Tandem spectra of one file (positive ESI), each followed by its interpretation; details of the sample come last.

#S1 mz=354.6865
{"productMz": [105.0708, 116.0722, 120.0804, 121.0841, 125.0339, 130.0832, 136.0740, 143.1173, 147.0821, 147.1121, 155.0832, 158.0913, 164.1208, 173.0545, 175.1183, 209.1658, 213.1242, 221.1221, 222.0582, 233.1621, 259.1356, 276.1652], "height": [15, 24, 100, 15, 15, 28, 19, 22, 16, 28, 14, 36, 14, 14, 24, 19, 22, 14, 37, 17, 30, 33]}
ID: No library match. Formula: undetermined. Low-mass fragments fit 147.1121 C6H15N2O2+, 125.0339 C5H5N2O2+, 120.0804 C8H10N+. Observed at 167 s.

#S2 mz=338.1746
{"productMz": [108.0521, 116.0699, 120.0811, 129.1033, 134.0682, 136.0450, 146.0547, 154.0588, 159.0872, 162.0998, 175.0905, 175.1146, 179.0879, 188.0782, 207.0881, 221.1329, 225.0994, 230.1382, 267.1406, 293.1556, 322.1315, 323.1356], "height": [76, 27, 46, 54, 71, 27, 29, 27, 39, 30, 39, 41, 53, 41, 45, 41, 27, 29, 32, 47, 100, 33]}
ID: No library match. Formula: undetermined. Low-mass fragments fit 120.0811 C8H10N+, 116.0699 C5H10NO2+. Observed at 176 s.

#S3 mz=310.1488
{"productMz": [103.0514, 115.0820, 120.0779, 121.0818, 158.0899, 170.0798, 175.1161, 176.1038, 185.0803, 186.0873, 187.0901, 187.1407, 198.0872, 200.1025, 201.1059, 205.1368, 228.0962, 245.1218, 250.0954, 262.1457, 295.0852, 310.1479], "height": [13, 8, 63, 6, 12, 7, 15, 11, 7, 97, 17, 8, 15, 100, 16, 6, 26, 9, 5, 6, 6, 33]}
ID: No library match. Formula candidates: C12H24NO8+ (49% of fragment height). Observed at 178 s.

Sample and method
The study covers: Homo sapiens, Rattus norvegicus
Acquired on: maXis
Preparation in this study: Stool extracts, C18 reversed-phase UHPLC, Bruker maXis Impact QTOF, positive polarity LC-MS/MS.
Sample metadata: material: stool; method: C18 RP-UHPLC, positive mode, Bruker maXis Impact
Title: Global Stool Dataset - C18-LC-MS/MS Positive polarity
